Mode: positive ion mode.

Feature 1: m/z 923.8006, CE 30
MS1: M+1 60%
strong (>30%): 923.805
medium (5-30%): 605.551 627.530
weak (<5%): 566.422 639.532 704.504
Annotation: Ion formula probably C58H108NaO6+. Another ion of the same compound would help confirm this. Elutes at 1290 s.

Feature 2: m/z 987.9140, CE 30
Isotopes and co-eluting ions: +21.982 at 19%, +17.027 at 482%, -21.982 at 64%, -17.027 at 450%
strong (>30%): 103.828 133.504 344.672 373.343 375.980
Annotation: Ion formula probably C63H120NO6+. What was isolated is the M+1 isotope of that ion. Elutes at 1289 s.

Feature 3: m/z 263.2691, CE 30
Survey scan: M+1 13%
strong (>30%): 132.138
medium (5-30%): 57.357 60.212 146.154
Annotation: Ion formula probably C14H35N2O2+. This scan alone may not settle the call. (p = 0.73). Elutes at 1289 s.
Annotated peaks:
- 132.138 C7H18NO+ (C7H17NO lost)
- 146.154 C8H20NO+ (C6H15NO lost)

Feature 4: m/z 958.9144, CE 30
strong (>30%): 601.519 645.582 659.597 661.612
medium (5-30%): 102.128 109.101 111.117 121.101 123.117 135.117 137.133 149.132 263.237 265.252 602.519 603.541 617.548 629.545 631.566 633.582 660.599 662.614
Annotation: Small ions: 149.132 C11H17+, 137.133 C10H17+, 135.117 C10H15+, 123.117 C9H15+, 121.101 C9H13+, 111.117 C8H15+, 109.101 C8H13+, 102.128 C6H16N+. The spectrum may be mixed. Elutes at 1289 s.

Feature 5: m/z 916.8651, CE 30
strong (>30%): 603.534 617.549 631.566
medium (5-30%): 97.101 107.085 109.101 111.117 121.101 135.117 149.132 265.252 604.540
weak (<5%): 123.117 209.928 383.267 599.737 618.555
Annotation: Likely formula C59H110O5 ([M+NH4]+, ion C59H114NO5+). (p = 0.73) The spectrum may be mixed. Elutes at 1289 s.
Annotated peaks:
- 97.101 C7H13+
- 107.085 C8H11+
- 109.101 C8H13+
- 111.117 C8H15+
- 121.101 C9H13+
- 123.117 C9H15+
- 135.117 C10H15+
- 149.132 C11H17+
- 265.252 C18H33O+
- 603.534 C39H71O4+
- 617.549 C40H73O4+
- 631.566 C41H75O4+

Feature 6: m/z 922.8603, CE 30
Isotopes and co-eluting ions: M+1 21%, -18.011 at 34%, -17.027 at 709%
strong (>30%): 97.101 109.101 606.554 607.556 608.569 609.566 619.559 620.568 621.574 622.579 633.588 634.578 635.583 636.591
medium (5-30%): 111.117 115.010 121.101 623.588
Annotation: Ion formula probably C58H114NO6+. What was isolated is the M+2 isotope of that ion. Elutes at 1289 s.

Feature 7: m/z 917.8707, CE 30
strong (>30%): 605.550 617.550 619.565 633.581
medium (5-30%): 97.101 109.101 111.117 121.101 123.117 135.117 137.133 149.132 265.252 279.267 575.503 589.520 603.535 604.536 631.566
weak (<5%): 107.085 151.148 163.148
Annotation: Ion formula probably C59H114NO5+. The spectrum may be mixed. Elutes at 1290 s.

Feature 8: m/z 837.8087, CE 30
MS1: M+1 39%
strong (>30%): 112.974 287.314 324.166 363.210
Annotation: Ion formula C53H106NO5+; adduct and structure open. What was isolated is the M+1 isotope of that ion. Elutes at 1289 s.

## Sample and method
Species: Caenorhabditis elegans
Acquired on: Thermo Orbitrap ID-X Tribrid
Material: whole worms (day 1 adults)
Medium: NGM plates with OP50, 51 mM NaCl
Time: day 1 adult
Method: positive mode lipidomics, C18
Genotype: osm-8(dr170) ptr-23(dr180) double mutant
Sample: sample source: C.Elegans tissue
Dataset: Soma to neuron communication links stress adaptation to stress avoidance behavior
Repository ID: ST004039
